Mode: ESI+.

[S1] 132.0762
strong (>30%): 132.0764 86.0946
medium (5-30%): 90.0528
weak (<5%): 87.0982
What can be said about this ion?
Ion formula probably C4H10N3O2+. This scan alone may not settle the call. Retention 18 s.

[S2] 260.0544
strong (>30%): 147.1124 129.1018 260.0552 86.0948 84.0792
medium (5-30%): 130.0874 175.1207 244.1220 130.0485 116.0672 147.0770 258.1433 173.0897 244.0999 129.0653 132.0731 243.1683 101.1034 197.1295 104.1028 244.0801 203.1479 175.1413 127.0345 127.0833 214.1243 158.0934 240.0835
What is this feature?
Ion formula probably C6H15NO8P+. The call may need more than this one scan. Retention 17 s.

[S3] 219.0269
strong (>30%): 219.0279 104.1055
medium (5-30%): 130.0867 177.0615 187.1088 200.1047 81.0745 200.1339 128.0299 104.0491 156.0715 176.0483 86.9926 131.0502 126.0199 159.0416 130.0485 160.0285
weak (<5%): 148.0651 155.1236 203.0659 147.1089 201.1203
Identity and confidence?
No annotation. Retention 16 s.

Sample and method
Organism or sample type: Mus musculus
Mass spectrometer: maXis
Preparation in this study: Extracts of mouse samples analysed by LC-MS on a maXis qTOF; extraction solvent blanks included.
This injection: genotype: Iga knockout; model: MUP-uPA
Project: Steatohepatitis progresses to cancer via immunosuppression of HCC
Keywords: HCC, NAFLD, NASH
